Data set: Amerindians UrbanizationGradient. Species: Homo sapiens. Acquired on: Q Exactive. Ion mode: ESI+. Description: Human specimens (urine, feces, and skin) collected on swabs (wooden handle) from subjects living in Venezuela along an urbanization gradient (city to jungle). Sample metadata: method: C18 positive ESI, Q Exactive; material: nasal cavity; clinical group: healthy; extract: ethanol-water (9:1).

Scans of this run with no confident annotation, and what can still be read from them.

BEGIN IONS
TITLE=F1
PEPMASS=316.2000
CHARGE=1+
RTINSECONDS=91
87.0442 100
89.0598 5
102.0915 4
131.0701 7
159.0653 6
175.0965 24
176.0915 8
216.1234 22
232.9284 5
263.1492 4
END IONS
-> By mass alone: 89.0598 C4H9O2+, 87.0442 C4H7O2+.

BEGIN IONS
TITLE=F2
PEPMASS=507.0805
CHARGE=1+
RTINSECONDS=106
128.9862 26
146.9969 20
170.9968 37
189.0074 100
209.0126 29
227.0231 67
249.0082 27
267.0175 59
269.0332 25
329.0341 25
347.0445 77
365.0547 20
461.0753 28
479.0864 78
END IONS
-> Likely metal adduct ion.

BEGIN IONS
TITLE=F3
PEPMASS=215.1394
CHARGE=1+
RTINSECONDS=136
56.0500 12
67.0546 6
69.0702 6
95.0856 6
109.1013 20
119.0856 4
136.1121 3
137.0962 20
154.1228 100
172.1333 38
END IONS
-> [M+H]+ of C10H18N2O3, probably Dethiobiotin, CC1NC(=O)NC1CCCCCC(=O)O.
Structure candidates for C10H18N2O3 [M+H]+, most likely first: Dethiobiotin, CC1NC(=O)NC1CCCCCC(=O)O, p=0.78 | none of these, p=0.22
Fragment ions: 172.1333 C9H18NO2+ (HNCO lost) | 154.1228 C9H16NO+ (CH3NO2 lost) | 137.0962 C9H13O+ (CH6N2O2 lost) | 119.0856 C9H11+ (CH8N2O3 lost) | 109.1013 C8H13+ | 95.0856 C7H11+ | 69.0702 C5H9+ | 67.0546 C5H7+ | 56.0500 C3H6N+

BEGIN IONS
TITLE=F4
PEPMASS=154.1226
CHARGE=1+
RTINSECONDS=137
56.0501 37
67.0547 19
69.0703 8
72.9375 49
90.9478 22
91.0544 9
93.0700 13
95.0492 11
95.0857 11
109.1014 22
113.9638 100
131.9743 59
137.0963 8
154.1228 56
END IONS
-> The ion is C9H16NO+. Some main peaks are unassigned, so the spectrum may be mixed.

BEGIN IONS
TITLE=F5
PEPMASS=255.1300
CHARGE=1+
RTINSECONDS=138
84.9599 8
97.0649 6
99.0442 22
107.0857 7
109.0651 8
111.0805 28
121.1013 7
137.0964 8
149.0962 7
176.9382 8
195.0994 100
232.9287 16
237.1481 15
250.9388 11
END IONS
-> Unknown.

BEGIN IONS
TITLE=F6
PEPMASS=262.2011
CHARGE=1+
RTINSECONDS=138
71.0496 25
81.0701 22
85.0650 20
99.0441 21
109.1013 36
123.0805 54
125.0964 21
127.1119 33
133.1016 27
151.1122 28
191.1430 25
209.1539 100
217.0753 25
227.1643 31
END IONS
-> Ion C13H28NO4+, likely [M+NH4]+ of C13H24O4; structure open.
Fragment ions: 227.1643 C13H23O3+ (H2O + NH3 lost) | 209.1539 C13H21O2+ (2 H2O + NH3 lost) | 191.1430 C13H19O+ (H9NO3 lost) | 151.1122 C10H15O+ | 133.1016 C10H13+ | 127.1119 C8H15O+ | 125.0964 C8H13O+ | 123.0805 C8H11O+ | 109.1013 C8H13+ | 99.0441 C5H7O2+ | 85.0650 C5H9O+ | 81.0701 C6H9+ | 71.0496 C4H7O+

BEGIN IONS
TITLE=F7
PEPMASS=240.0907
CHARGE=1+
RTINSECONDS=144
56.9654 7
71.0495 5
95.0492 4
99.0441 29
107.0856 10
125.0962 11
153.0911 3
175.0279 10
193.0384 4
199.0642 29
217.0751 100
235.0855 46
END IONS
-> Likely metal adduct ion.

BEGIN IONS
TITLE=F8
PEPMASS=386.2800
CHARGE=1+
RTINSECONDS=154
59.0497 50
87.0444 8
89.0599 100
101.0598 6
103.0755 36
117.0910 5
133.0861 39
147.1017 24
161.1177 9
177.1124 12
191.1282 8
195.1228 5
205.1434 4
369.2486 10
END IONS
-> By mass alone: 161.1177 C8H17O3+, 89.0599 C4H9O2+, 87.0444 C4H7O2+, 59.0497 C3H7O+.

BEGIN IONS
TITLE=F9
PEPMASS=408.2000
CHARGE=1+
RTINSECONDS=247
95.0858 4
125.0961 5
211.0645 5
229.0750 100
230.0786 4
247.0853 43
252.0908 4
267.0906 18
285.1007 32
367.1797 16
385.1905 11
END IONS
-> Candidate ion formulas, none certain: C16H35NNaO7S+, score 0.74. If right, neutral C16H35NO7S, [M+Na]+. Assuming C16H35NNaO7S+: fragment formulas: 367.1797 C16H31O7S+, 285.1007 C10H21O7S+, 267.0906 C10H19O6S+, 229.0750 C7H17O6S+, 211.0645 C7H15O5S+, 125.0961 C8H13O+.

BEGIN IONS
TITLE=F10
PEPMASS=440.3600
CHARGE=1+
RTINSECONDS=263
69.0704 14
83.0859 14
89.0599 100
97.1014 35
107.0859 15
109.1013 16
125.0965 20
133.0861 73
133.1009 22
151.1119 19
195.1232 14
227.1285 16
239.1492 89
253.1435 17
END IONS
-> Ion C22H50NO7+, likely [M+NH4]+ of C22H46O7; structure open.
Structure candidates for C22H46O7 [M+NH4]+, most likely first: CCCCCCCCCCC(O)COCCOCCOCCOCCOCCO, p=0.30 | OCCCCCCCCCCCCOCCOCCOCCOCCOCCO, p=0.09 | none of these, p=0.61
Fragment ions: 239.1492 C10H23O6+ | 227.1285 C12H19O4+ | 195.1232 C8H19O5+ | 151.1119 C10H15O+ | 133.1009 C10H13+ | 133.0861 C6H13O3+ | 125.0965 C8H13O+ | 109.1013 C8H13+ | 107.0859 C8H11+ | 97.1014 C7H13+ | 89.0599 C4H9O2+ | 83.0859 C6H11+ | 69.0704 C5H9+

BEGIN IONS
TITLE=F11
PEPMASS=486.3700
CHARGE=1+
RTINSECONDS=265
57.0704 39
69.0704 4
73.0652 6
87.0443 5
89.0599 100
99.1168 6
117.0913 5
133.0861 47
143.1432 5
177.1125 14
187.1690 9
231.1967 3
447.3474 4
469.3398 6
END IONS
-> By mass alone: 99.1168 C7H15+, 89.0599 C4H9O2+, 73.0652 C4H9O+, 57.0704 C4H9+.

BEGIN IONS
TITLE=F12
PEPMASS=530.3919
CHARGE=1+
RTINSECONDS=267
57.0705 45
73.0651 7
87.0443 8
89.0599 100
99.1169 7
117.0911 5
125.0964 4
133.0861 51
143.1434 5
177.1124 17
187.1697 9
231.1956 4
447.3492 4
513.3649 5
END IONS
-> [M+NH4]+ of C25H52O10; best candidate, uncertain: CCCCCCCOCCOCCOCCOCCOCCOCCOCCOCCOCCO. Class: Organooxygen compounds.
Structure candidates for C25H52O10 [M+NH4]+, most likely first: CCCCCCCOCCOCCOCCOCCOCCOCCOCCOCCOCCO, p=0.63 | none of these, p=0.37
Fragment ions: 513.3649 C25H53O10+ (NH3 lost) | 231.1956 C13H27O3+ | 187.1697 C11H23O2+ | 177.1124 C8H17O4+ | 143.1434 C9H19O+ | 133.0861 C6H13O3+ | 125.0964 C8H13O+ | 117.0911 C6H13O2+ | 99.1169 C7H15+ | 89.0599 C4H9O2+ | 87.0443 C4H7O2+ | 73.0651 C4H9O+ | 57.0705 C4H9+

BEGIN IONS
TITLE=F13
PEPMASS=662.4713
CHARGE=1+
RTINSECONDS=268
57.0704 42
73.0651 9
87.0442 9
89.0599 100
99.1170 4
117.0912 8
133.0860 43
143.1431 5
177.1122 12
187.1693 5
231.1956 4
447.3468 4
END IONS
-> Ion C31H68NO13+, likely [M+NH4]+ of C31H64O13; structure open.
Structure candidates for C31H64O13 [M+NH4]+, most likely first: CCCCCCCOCCOCCOCCOCCOCCOCCOCCOCCOCCOCCOCCOCCO, p=0.19 | CC(CO)OCC(C)OCC(C)OCC(C)OCC(C)OCC(C)OCC(C)OCCOCCOCCOCCOCCO (in silico), p=0.07 | none of these, p=0.74
Fragment ions: 187.1693 C11H23O2+ | 177.1122 C8H17O4+ | 143.1431 C9H19O+ | 133.0860 C6H13O3+ | 117.0912 C6H13O2+ | 99.1170 C7H15+ | 89.0599 C4H9O2+ | 87.0442 C4H7O2+ | 73.0651 C4H9O+ | 57.0704 C4H9+

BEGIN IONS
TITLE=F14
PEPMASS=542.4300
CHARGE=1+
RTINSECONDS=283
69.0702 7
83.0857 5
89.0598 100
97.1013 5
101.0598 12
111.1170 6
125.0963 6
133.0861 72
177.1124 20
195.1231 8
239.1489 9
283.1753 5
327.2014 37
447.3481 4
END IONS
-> Ion C27H60NO9+, likely [M+NH4]+ of C27H56O9; structure open.
Structure candidates for C27H56O9 [M+NH4]+, most likely first: CCCCCCCCCCCOCCOCCOCCOCCOCCOCCOCCOCCO, p=0.13 | none of these, p=0.87
Fragment ions: 327.2014 C14H31O8+ | 283.1753 C12H27O7+ | 239.1489 C10H23O6+ | 195.1231 C8H19O5+ | 177.1124 C8H17O4+ | 133.0861 C6H13O3+ | 125.0963 C8H13O+ | 111.1170 C8H15+ | 101.0598 C5H9O2+ | 97.1013 C7H13+ | 89.0598 C4H9O2+ | 83.0857 C6H11+ | 69.0702 C5H9+

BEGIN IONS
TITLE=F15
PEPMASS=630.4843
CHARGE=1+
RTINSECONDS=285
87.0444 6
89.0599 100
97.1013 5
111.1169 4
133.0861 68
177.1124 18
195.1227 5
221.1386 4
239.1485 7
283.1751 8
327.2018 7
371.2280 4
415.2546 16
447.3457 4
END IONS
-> By mass alone: 97.1013 C7H13+, 89.0599 C4H9O2+, 87.0444 C4H7O2+.

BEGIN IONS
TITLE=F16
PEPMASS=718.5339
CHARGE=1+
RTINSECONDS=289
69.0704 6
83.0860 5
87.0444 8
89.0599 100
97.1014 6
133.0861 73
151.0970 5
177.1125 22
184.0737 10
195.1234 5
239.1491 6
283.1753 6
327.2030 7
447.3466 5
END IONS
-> Ion C35H76NO13+, likely [M+NH4]+ of C35H72O13; structure open. Class: Organooxygen compounds.
Structure candidates for C35H72O13 [M+NH4]+, most likely first: CCCCCCCCCCCOCCOCCOCCOCCOCCOCCOCCOCCOCCOCCOCCOCCO, p=0.49 | none of these, p=0.51
Fragment ions: 327.2030 C14H31O8+ | 283.1753 C12H27O7+ | 239.1491 C10H23O6+ | 195.1234 C8H19O5+ | 177.1125 C8H17O4+ | 151.0970 C6H15O4+ | 133.0861 C6H13O3+ | 97.1014 C7H13+ | 89.0599 C4H9O2+ | 87.0444 C4H7O2+ | 83.0860 C6H11+ | 69.0704 C5H9+

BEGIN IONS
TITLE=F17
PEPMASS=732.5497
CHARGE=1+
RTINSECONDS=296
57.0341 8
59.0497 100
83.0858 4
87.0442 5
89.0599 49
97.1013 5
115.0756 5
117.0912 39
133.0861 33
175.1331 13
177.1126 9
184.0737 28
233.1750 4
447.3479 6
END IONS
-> [M+NH4]+ of C36H74O13, probably PPG (12), CC(O)COC(C)COC(C)COC(C)COC(C)COC(C)COC(C)COC(C)COC(C)COC(C)COC(C)COC(C)CO. Class: Organooxygen compounds.
Structure candidates for C36H74O13 [M+NH4]+, most likely first: PPG (12), CC(O)COC(C)COC(C)COC(C)COC(C)COC(C)COC(C)COC(C)COC(C)COC(C)COC(C)COC(C)CO, p=0.86 | none of these, p=0.14
Fragment ions: 184.0737 C9H12O4+• | 177.1126 C8H17O4+ | 175.1331 C9H19O3+ | 133.0861 C6H13O3+ | 117.0912 C6H13O2+ | 115.0756 C6H11O2+ | 97.1013 C7H13+ | 89.0599 C4H9O2+ (*COC(C)CO) | 87.0442 C4H7O2+ | 83.0858 C6H11+ | 59.0497 C3H7O+ | 57.0341 C3H5O+

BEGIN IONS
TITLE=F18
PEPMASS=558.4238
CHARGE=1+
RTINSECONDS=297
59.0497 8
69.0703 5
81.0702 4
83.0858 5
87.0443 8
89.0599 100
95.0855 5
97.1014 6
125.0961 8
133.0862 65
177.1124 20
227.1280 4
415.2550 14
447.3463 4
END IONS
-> [M+NH4]+ of C27H56O10; best candidate, uncertain: CCCCCCCCCOCCOCCOCCOCCOCCOCCOCCOCCOCCO. Class: Organooxygen compounds.
Structure candidates for C27H56O10 [M+NH4]+, most likely first: CCCCCCCCCOCCOCCOCCOCCOCCOCCOCCOCCOCCO, p=0.64 | none of these, p=0.36
Fragment ions: 415.2550 C18H39O10+ | 177.1124 C8H17O4+ | 133.0862 C6H13O3+ | 125.0961 C8H13O+ | 97.1014 C7H13+ | 95.0855 C7H11+ | 89.0599 C4H9O2+ | 87.0443 C4H7O2+ | 83.0858 C6H11+ | 81.0702 C6H9+ | 69.0703 C5H9+ | 59.0497 C3H7O+

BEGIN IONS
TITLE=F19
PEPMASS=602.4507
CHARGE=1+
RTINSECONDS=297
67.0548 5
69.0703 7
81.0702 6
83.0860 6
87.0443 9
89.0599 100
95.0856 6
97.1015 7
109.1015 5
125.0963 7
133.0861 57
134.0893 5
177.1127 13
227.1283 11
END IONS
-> Ion C29H64NO11+, likely [M+NH4]+ of C29H60O11; structure open.
Structure candidates for C29H60O11 [M+NH4]+, most likely first: CCCCCCCCCCCCC(OO)OCCOCCOCCOCCOCCOCCOCCOCCO, p=0.17 | OCCCCCCCCCCCOCCOCCOCCOCCOCCOCCOCCOCCOCCO (in silico), p=0.12 | CCCCCCCCCC(O)COCCOCCOCCOCCOCCOCCOCCOCCOCCO, p=0.07 | none of these, p=0.64
Fragment ions: 227.1283 C12H19O4+ | 177.1127 C8H17O4+ | 133.0861 C6H13O3+ | 125.0963 C8H13O+ | 109.1015 C8H13+ | 97.1015 C7H13+ | 95.0856 C7H11+ | 89.0599 C4H9O2+ | 87.0443 C4H7O2+ | 83.0860 C6H11+ | 81.0702 C6H9+ | 69.0703 C5H9+ | 67.0548 C5H7+

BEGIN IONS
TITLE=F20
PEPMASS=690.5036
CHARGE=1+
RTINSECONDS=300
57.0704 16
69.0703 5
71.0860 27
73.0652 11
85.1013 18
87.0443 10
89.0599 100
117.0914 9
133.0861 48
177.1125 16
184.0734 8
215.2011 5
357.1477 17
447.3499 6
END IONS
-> [M+NH4]+ of C33H68O13; best candidate, uncertain: CCCCCCCCCOCCOCCOCCOCCOCCOCCOCCOCCOCCOCCOCCOCCO. Class: Organooxygen compounds.
Structure candidates for C33H68O13 [M+NH4]+, most likely first: CCCCCCCCCOCCOCCOCCOCCOCCOCCOCCOCCOCCOCCOCCOCCO, p=0.52 | none of these, p=0.48
Fragment ions: 215.2011 C13H27O2+ | 177.1125 C8H17O4+ | 133.0861 C6H13O3+ | 117.0914 C6H13O2+ | 89.0599 C4H9O2+ | 87.0443 C4H7O2+ | 85.1013 C6H13+ | 73.0652 C4H9O+ | 71.0860 C5H11+ | 69.0703 C5H9+ | 57.0704 C4H9+

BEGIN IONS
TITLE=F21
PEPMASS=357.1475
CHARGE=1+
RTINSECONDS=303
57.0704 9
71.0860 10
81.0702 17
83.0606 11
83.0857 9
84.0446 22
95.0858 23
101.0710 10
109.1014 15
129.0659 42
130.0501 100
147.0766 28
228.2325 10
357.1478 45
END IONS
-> By mass alone: 147.0766 C5H11N2O3+, 130.0501 C5H8NO3+, 129.0659 C5H9N2O2+, 109.1014 C8H13+, 101.0710 C4H9N2O+, 95.0858 C7H11+, 84.0446 C4H6NO+, 83.0857 C6H11+, 83.0606 C4H7N2+, 81.0702 C6H9+, 71.0860 C5H11+, 57.0704 C4H9+. Candidate ion formulas, none certain: C16H25N2O5S+, score 0.21.

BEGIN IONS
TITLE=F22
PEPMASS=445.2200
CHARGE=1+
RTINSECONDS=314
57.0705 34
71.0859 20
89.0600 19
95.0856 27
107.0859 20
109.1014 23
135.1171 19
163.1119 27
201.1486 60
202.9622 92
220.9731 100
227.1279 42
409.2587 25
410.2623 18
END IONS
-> [M+Na]+ of C20H38O7S; a weak lead is Docusate, CCCCC(CC)COC(=O)CC(C(=O)OCC(CC)CCCC)S(=O)(=O)O or something close to it. This scan alone may not settle the call.
Structure candidates for C20H38O7S [M+Na]+, most likely first: Docusate, CCCCC(CC)COC(=O)CC(C(=O)OCC(CC)CCCC)S(=O)(=O)O, p=0.31 | 1,4-di(octan-2-yloxy)-1,4-dioxobutane-2-sulfonic acid, CCCCCCC(C)OC(=O)CC(C(=O)OC(C)CCCCCC)S(=O)(=O)O, p=0.03 | none of these, p=0.66
Fragment ions: 227.1279 C12H19O4+ | 220.9731 C4H6NaO7S+ | 202.9622 C4H4NaO6S+ | 201.1486 C11H21O3+ | 163.1119 C11H15O+ | 135.1171 C10H15+ | 109.1014 C8H13+ | 107.0859 C8H11+ | 95.0856 C7H11+ | 89.0600 C4H9O2+ | 71.0859 C5H11+ | 57.0705 C4H9+

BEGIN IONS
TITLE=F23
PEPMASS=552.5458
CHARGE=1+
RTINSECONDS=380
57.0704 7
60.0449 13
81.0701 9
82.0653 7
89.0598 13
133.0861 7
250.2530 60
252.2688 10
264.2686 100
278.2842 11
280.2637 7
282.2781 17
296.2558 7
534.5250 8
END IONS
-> By mass alone: 89.0598 C4H9O2+, 82.0653 C5H8N+, 81.0701 C6H9+, 60.0449 C2H6NO+, 57.0704 C4H9+. Candidate ion formulas, none certain: C34H70N3O2+, score 0.12.

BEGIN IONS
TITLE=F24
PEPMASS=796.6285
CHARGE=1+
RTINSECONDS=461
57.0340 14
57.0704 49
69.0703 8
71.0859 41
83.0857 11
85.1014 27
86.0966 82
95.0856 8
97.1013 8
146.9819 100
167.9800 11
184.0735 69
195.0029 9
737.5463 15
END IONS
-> By mass alone: 97.1013 C7H13+, 95.0856 C7H11+, 86.0966 C5H12N+, 85.1014 C6H13+, 83.0857 C6H11+, 71.0859 C5H11+, 69.0703 C5H9+, 57.0704 C4H9+, 57.0340 C3H5O+.
